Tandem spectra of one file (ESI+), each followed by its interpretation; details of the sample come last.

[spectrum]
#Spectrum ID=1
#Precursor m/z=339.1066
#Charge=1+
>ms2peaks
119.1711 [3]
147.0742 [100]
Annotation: Likely siloxane background ion. This scan alone may not settle the call. RT = 1099 s CE 35.

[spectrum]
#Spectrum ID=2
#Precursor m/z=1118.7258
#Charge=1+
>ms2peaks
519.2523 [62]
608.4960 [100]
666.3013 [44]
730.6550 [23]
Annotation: Best ion formula, uncertain: C60H96N9O11+. This ion alone may not settle the call. RT = 1043 s CE 35.

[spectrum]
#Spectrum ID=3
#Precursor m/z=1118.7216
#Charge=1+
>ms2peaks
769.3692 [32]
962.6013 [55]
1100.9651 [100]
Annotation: Best ion formula, uncertain: C60H96N9O11+. This ion alone may not settle the call. Much of the strong signal is not assigned to this ion. RT = 1073 s CE 35.

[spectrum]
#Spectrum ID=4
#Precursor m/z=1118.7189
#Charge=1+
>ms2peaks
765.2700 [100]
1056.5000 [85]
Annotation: Best ion formula, uncertain: C60H96N9O11+. This ion alone may not settle the call. Much of the strong signal is not assigned to this ion. RT = 1089 s CE 35.

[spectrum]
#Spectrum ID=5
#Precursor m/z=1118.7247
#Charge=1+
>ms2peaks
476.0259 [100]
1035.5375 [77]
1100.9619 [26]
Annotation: Best ion formula, uncertain: C60H96N9O11+. This ion alone may not settle the call. Much of the strong signal is not assigned to this ion. RT = 1121 s CE 35.

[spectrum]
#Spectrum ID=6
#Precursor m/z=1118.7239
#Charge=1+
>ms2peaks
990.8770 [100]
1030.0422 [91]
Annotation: Best ion formula, uncertain: C60H96N9O11+. This ion alone may not settle the call. Much of the strong signal is not assigned to this ion. RT = 1048 s CE 35.

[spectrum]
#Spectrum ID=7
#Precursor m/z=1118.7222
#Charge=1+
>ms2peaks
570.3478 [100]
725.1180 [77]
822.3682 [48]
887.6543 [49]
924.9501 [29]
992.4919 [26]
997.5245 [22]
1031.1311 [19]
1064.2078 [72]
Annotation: Best ion formula, uncertain: C60H96N9O11+. This ion alone may not settle the call. Much of the strong signal is not assigned to this ion. RT = 1079 s CE 35.

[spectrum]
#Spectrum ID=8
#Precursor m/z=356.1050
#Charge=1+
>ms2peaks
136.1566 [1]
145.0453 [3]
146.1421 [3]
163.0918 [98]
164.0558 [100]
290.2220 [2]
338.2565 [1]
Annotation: Best ion formula, uncertain: C16H19O9+. The selected precursor is its M+1 isotope peak. RT = 998 s CE 35.

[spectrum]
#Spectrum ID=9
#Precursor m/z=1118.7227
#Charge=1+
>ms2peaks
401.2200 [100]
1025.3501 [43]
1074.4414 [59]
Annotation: Best ion formula, uncertain: C60H96N9O11+. This ion alone may not settle the call. Much of the strong signal is not assigned to this ion. RT = 1019 s CE 35.

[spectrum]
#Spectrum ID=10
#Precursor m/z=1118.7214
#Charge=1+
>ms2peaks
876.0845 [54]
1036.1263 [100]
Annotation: Best ion formula, uncertain: C60H96N9O11+. This ion alone may not settle the call. Much of the strong signal is not assigned to this ion. RT = 1100 s CE 35.

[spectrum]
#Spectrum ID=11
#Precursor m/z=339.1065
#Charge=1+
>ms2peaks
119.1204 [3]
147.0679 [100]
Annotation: Likely siloxane background ion. This scan alone may not settle the call. RT = 1103 s CE 35.

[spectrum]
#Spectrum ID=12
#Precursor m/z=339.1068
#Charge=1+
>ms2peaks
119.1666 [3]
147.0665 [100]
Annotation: Likely siloxane background ion. This scan alone may not settle the call. RT = 1101 s CE 35.

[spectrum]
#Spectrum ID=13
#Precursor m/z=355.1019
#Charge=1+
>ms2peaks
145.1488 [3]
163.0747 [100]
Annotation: [M+H]+ of C16H18O9; probably Chlorogenic Acid, O=C(C=Cc1ccc(O)c(O)c1)OC1CC(O)(C(=O)O)CC(O)C1O or a near isomer. This scan alone may not settle the call. RT = 1109 s CE 35.
Candidates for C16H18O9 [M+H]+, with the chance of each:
- Chlorogenic Acid, O=C(C=Cc1ccc(O)c(O)c1)OC1CC(O)(C(=O)O)CC(O)C1O, p=43%
- Cryptochlorogenic acid, O=C(C=Cc1ccc(O)c(O)c1)OC1C(O)CC(O)(C(=O)O)CC1O, p=10%
- 1-Caffeoylquinic acid, O=C(C=Cc1ccc(O)c(O)c1)OC1(C(=O)O)CC(O)C(O)C(O)C1, p=8%
- O=C(C=Cc1ccc(O)c(O)c1)OC1CC(O)C(C(=O)O)C(O)C1O, p=3%
- O=C(C=Cc1ccc(O)c(O)c1)OC(=O)C1(O)CC(O)C(O)C(O)C1, p=3%
- none of these, p=33%
Assigned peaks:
- 163.0747 = C10H11O2+ (loss of C6H8O7)

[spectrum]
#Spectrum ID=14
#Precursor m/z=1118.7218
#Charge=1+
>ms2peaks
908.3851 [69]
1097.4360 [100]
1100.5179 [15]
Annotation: Best ion formula, uncertain: C60H96N9O11+. This ion alone may not settle the call. Much of the strong signal is not assigned to this ion. RT = 1007 s CE 35.

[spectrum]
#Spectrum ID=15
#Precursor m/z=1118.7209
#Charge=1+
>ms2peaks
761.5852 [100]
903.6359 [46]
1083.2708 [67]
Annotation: Best ion formula, uncertain: C60H96N9O11+. This ion alone may not settle the call. RT = 1054 s CE 35.

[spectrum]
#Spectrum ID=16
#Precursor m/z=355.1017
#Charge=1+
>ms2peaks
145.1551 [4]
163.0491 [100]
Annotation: Ion formula C16H19O9+; adduct and structure open. This scan alone may not settle the call. Much of the strong signal is not assigned to this ion. RT = 1104 s CE 35.

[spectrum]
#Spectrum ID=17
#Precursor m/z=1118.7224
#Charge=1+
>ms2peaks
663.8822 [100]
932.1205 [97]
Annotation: Best ion formula, uncertain: C60H96N9O11+. This ion alone may not settle the call. Much of the strong signal is not assigned to this ion. RT = 1017 s CE 35.

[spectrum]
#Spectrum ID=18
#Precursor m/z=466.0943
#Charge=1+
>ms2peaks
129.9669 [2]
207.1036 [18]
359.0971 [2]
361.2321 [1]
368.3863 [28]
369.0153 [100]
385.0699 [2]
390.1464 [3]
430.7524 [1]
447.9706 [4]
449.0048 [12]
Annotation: Likely inorganic or metal-containing ion. This scan alone may not settle the call. RT = 1030 s CE 35.

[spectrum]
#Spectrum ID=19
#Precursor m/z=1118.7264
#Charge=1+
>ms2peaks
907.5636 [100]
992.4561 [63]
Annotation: Best ion formula, uncertain: C60H96N9O11+. This ion alone may not settle the call. RT = 1058 s CE 35.

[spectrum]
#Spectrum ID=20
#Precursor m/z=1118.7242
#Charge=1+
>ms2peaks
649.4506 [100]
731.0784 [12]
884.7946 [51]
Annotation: Best ion formula, uncertain: C60H96N9O11+. This ion alone may not settle the call. RT = 1093 s CE 35.

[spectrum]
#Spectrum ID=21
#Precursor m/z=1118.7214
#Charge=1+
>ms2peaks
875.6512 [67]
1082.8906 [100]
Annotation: Best ion formula, uncertain: C60H96N9O11+. This ion alone may not settle the call. Much of the strong signal is not assigned to this ion. RT = 1088 s CE 35.

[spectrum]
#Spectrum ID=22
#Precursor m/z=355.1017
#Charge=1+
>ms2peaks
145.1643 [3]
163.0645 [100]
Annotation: Ion formula C16H19O9+; adduct and structure open. This scan alone may not settle the call. Much of the strong signal is not assigned to this ion. RT = 1107 s CE 35.

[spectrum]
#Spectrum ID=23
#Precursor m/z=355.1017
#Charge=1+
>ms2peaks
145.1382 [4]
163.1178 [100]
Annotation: Ion formula C16H19O9+; adduct and structure open. This scan alone may not settle the call. Much of the strong signal is not assigned to this ion. RT = 1113 s CE 35.

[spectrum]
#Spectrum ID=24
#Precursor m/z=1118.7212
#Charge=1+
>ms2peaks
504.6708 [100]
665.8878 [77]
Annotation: Best ion formula, uncertain: C60H96N9O11+. This ion alone may not settle the call. Much of the strong signal is not assigned to this ion. RT = 1077 s CE 35.

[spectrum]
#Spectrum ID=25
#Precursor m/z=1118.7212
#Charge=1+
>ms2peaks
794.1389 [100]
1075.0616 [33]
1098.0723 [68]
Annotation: Best ion formula, uncertain: C60H96N9O11+. This ion alone may not settle the call. Much of the strong signal is not assigned to this ion. RT = 1063 s CE 35.

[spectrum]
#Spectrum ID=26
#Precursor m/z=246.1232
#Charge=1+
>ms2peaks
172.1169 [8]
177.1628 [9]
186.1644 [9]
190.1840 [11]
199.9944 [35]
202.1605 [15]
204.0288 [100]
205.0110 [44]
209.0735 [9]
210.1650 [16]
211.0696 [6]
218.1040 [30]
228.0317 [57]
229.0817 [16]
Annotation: Best ion formula, uncertain: C13H16N3O2+. This scan alone may not settle the call. Much of the strong signal is not assigned to this ion. RT = 1020 s CE 35.

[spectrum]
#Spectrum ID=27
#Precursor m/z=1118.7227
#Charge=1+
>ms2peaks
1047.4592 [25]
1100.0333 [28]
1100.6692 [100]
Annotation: Best ion formula, uncertain: C60H96N9O11+. This ion alone may not settle the call. Much of the strong signal is not assigned to this ion. RT = 1086 s CE 35.

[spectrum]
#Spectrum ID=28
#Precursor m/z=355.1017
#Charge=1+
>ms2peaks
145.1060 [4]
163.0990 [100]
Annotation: Ion formula C16H19O9+; adduct and structure open. This scan alone may not settle the call. Much of the strong signal is not assigned to this ion. RT = 1110 s CE 35.

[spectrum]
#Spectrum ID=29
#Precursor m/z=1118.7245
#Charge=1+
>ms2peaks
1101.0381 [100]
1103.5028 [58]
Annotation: Ion formula C60H96N9O11+; adduct and structure open. This ion alone may not settle the call. Much of the strong signal is not assigned to this ion. RT = 1119 s CE 35.

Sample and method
Study organism: Brassica oleracea var. capitata
MS platform: LTQ-FT (Thermo Fisher Scientific)
This injection: tissue: leaf; organism: Brassica oleracea var. capitata; cultivar: T-767
Project: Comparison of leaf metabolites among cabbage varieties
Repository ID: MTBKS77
